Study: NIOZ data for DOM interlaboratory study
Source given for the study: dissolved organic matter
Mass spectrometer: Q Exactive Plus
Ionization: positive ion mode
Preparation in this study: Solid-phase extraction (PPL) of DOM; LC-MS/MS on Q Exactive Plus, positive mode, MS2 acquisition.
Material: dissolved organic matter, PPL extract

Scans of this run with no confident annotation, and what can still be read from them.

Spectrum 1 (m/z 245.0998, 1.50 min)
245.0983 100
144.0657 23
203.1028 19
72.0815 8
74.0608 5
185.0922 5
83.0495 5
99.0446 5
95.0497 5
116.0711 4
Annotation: Low-mass fragments fit 116.0711 C5H10NO2+, 95.0497 C6H7O+, 83.0495 C5H7O+.

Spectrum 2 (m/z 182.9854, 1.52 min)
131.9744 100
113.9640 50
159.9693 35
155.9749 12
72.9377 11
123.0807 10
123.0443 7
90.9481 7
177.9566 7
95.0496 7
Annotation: Likely iron adduct ion: FeC5H7N2O2+.

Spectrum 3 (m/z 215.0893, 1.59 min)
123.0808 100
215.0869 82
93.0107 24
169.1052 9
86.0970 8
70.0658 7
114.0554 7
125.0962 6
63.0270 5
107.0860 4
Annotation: No annotation.

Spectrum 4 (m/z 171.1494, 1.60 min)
171.1495 100 precursor
89.0715 89 C3H9N2O+
72.0451 59 C3H6NO+
111.0444 26
83.0861 21 C6H11+
148.0183 17
125.0600 13
83.0497 12 C5H7O+
139.0393 11
97.0653 10 C6H9O+
Annotation: Ion C9H19N2O+, likely [M+H]+ of C9H18N2O; structure open.

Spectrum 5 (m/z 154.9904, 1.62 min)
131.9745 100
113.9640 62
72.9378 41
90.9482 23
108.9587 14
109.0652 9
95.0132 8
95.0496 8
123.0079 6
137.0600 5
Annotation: Reads as inorganic or metal-containing ion.

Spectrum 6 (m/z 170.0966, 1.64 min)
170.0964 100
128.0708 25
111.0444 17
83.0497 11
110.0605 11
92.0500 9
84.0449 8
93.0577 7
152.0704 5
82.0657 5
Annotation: Tentative composition C12H12N+.

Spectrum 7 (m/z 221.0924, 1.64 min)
175.0869 100 C10H11N2O+
221.0937 35 precursor
158.0602 29 C10H8NO+
130.0654 14 C9H8N+
203.0827 9 C11H11N2O2+
157.0763 7 C10H9N2+
132.0446 6 C8H6NO+
204.0655 4
161.0595 2
Annotation: Tentatively Oxindolylalanine, NC(CC1C(=O)Nc2ccccc21)C(=O)O (C11H12N2O3, [M+H]+). Likely class: Indoles and derivatives.
Chance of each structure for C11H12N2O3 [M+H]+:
Oxindolylalanine, NC(CC1C(=O)Nc2ccccc21)C(=O)O: 0.64
O=C(O)C1CC2c3ccccc3NOC2N1: 0.04
2-(3-amino-2-oxo-3,4-dihydro-1H-quinolin-4-yl)acetic acid, NC1C(=O)Nc2ccccc2C1CC(=O)O: 0.04
O=C(O)C1CC2(O)c3ccccc3NC2N1: 0.03
not listed: 0.25

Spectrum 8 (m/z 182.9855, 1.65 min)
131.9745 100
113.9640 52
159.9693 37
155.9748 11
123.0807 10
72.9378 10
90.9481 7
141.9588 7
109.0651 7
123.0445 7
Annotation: Likely iron adduct ion: FeC5H7N2O2+.

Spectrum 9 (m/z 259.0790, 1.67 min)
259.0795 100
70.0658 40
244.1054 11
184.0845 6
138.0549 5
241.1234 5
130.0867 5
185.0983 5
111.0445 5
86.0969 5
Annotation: Low-mass fragments fit 138.0549 C7H8NO2+, 70.0658 C4H8N+.

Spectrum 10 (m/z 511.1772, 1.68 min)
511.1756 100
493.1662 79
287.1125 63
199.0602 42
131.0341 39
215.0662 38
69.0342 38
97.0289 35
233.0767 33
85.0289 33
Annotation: Low-mass fragments fit 131.0341 C5H7O4+, 97.0289 C5H5O2+, 85.0289 C4H5O2+, 69.0342 C4H5O+.

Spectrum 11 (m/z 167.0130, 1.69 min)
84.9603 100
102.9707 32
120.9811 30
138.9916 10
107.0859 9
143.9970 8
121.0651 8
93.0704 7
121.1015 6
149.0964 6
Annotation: Reads as inorganic or metal-containing ion.

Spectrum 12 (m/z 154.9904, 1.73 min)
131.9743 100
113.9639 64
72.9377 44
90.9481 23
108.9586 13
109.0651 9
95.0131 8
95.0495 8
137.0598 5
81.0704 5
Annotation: Reads as inorganic or metal-containing ion.

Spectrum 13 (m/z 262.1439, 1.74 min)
262.1439 100 precursor
244.1377 2
216.1018 2 C13H14NO2+
126.0551 2 C6H8NO2+
230.1010 2
152.0706 2 C8H10NO2+
84.0451 2 C4H6NO+
74.0606 2 C3H8NO+
244.1155 1
111.0443 1 C6H7O2+
Annotation: Ion C15H20NO3+, likely [M+H]+ of C15H19NO3; structure open.

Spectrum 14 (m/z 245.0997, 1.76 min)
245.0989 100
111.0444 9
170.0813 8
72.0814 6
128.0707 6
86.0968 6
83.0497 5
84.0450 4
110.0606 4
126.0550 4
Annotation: Low-mass fragments fit 170.0813 C8H12NO3+, 128.0707 C6H10NO2+, 126.0550 C6H8NO2+, 110.0606 C6H8NO+, 86.0968 C5H12N+, 84.0450 C4H6NO+, 83.0497 C5H7O+, 72.0814 C4H10N+.

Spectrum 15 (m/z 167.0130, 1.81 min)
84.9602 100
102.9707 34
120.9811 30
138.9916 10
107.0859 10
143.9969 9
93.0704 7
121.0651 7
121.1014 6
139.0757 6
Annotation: Reads as inorganic or metal-containing ion. This scan alone may not settle the call.

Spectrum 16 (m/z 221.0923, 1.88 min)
175.0869 100 C10H11N2O+
221.0945 33 precursor
158.0603 28 C10H8NO+
130.0654 14 C9H8N+
157.0761 8 C10H9N2+
132.0445 6 C8H6NO+
204.0653 4 C11H10NO3+
203.0851 3
174.9852 3
161.0597 3
Annotation: Tentatively Oxindolylalanine, NC(CC1C(=O)Nc2ccccc21)C(=O)O (C11H12N2O3, [M+H]+).
Chance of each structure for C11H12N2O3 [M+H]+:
Oxindolylalanine, NC(CC1C(=O)Nc2ccccc21)C(=O)O: 0.62
O=C(O)C1CC2c3ccccc3NOC2N1: 0.04
2-(3-amino-2-oxo-3,4-dihydro-1H-quinolin-4-yl)acetic acid, NC1C(=O)Nc2ccccc2C1CC(=O)O: 0.04
O=C(O)C1CC2(O)c3ccccc3NC2N1: 0.03
not listed: 0.27

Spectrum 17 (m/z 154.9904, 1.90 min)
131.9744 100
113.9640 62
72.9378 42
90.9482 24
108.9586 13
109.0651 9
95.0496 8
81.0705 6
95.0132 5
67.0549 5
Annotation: Reads as inorganic or metal-containing ion.

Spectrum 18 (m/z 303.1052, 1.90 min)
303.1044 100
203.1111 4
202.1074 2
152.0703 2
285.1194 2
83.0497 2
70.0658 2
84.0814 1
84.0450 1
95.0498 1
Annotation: Low-mass fragments fit 95.0498 C6H7O+, 84.0814 C5H10N+, 84.0450 C4H6NO+, 83.0497 C5H7O+.

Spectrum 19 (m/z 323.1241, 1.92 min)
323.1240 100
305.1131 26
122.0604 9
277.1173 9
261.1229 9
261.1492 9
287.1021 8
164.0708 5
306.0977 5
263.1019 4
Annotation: Ion formula C15H19N2O6+; adduct and structure open.

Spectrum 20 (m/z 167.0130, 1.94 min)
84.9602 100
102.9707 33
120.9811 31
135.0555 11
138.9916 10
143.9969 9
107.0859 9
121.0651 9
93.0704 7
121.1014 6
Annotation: Likely calcium adduct ion: CaC5H7N2O2+.

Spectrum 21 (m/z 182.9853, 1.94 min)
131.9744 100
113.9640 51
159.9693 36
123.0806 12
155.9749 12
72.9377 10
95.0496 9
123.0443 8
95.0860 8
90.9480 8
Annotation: Likely iron adduct ion: FeC5H7N2O2+. This scan alone may not settle the call.

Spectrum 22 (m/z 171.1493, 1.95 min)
171.1495 100 precursor
89.0714 90 C3H9N2O+
72.0450 61 C3H6NO+
111.0444 23
83.0861 22 C6H11+
148.0183 19
56.9656 14
83.0497 10 C5H7O+
97.0080 10
55.0550 9 C4H7+
Annotation: Ion C9H19N2O+, likely [M+H]+ of C9H18N2O; structure open.

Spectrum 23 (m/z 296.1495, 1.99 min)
296.1494 100 precursor
88.0398 25 C3H6NO2+
238.1075 13 C12H16NO4+
236.1282 10 C13H18NO3+
178.0862 6 C10H12NO2+
278.1034 4
151.0754 4 C9H11O2+
194.1176 3 C11H16NO2+
149.0962 3 C10H13O+
127.0393 3 C6H7O3+
Annotation: Ion C15H22NO5+, likely [M+H]+ of C15H21NO5; structure open.

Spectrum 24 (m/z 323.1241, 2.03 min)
323.1240 100 precursor
305.1129 26
277.1174 11
305.1493 8
287.1031 6 C15H15N2O4+
261.1231 6 C14H17N2O3+
118.0864 5 C5H12NO2+
306.0984 5 C15H16NO6+
259.1053 5 C11H17NO6+•
111.0444 5 C6H7O2+
Annotation: Ion formula C15H19N2O6+; adduct and structure open.

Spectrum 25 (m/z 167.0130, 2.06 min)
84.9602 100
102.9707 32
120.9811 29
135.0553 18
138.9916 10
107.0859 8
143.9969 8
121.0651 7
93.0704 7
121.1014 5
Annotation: Likely calcium adduct ion: CaC5H7N2O2+.

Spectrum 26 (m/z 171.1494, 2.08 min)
171.1495 100 precursor
89.0714 96 C3H9N2O+
72.0451 63 C3H6NO+
111.0444 24
83.0861 21 C6H11+
148.0184 20
83.0497 11 C5H7O+
125.0601 11
97.0652 10 C6H9O+
139.0393 10
Annotation: Ion C9H19N2O+, likely [M+H]+ of C9H18N2O; structure open.

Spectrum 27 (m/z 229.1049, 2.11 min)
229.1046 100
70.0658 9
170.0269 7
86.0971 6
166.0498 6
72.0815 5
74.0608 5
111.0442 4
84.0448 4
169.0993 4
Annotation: Low-mass fragments fit 86.0971 C5H12N+, 84.0448 C4H6NO+, 70.0658 C4H8N+.

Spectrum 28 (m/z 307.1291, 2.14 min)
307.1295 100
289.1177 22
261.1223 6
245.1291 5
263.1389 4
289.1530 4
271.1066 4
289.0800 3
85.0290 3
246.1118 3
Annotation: Ion formula C15H19N2O5+; adduct and structure open.

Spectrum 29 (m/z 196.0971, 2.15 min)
136.0758 100 C8H10NO+
196.0965 52 precursor
137.0599 41 C8H9O2+
164.0707 24 C9H10NO2+
178.0859 22 C10H12NO2+
179.0703 22 C10H11O3+
119.0493 13 C8H7O+
150.0909 10 C9H12NO+
178.1221 9
147.0441 9 C9H7O2+
Annotation: Tentatively Tyrosine methyl ester, COC(=O)C(N)Cc1ccc(O)cc1 (C10H13NO3, [M+H]+). Likely class: Carboxylic acids and derivatives.
Chance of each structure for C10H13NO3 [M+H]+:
Tyrosine methyl ester, COC(=O)C(N)Cc1ccc(O)cc1: 0.52
methyl 2-amino-3-(2-hydroxyphenyl)propanoate, COC(=O)C(N)Cc1ccccc1O: 0.03
not listed: 0.45

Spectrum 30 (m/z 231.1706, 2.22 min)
86.0970 100 C5H12N+
231.1716 9 precursor
157.0978 6 C7H13N2O2+
69.0706 5 C5H9+
72.0814 4 C4H10N+
175.0450 4
185.0954 4
56.9656 3
114.0917 3
111.0443 3
Annotation: Tentatively H-Ile-Val-OH, CCC(C)C(N)C(=O)NC(C(=O)O)C(C)C or a related isomer (C11H22N2O3, [M+H]+). Likely class: Carboxylic acids and derivatives.
Chance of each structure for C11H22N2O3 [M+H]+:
H-Ile-Val-OH, CCC(C)C(N)C(=O)NC(C(=O)O)C(C)C: 0.48
Leucylvaline, CC(C)CC(N)C(=O)NC(C(=O)O)C(C)C: 0.06
not listed: 0.46

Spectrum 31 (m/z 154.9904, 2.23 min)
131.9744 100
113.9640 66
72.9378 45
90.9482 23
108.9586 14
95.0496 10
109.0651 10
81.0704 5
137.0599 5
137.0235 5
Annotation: Reads as inorganic or metal-containing ion.

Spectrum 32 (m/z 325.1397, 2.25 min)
325.1406 100 precursor
307.1301 27 C15H19N2O5+
307.0908 11
293.1135 9 C14H17N2O5+
279.1339 9 C14H19N2O4+
289.1176 7
308.1110 6
265.1183 5 C13H17N2O4+
164.0708 5 C9H10NO2+
261.1244 5 C14H17N2O3+
Annotation: Ion C15H21N2O6+, likely [M+H]+ of C15H20N2O6; structure open.

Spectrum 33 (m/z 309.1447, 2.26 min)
309.1463 100 precursor
291.0984 31
291.1343 22 C15H19N2O4+
184.0972 13 C9H14NO3+
126.0222 12
263.1032 10 C13H15N2O4+
124.0760 8 C7H10NO+
247.1442 7 C14H19N2O2+
223.0385 6
210.0792 6 C13H10N2O+•
Annotation: Tentative composition C15H21N2O5+.

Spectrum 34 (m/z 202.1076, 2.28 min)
111.0556 100
84.0450 80 C4H6NO+
128.0708 72 C6H10NO2+
202.1070 65 precursor
95.0608 63
142.0864 58 C7H12NO2+
126.0552 50 C6H8NO2+
75.0447 46 C3H7O2+
125.0600 39 C7H9O2+
98.0605 28 C5H8NO+
Annotation: Ion formula C9H16NO4+; adduct and structure open.
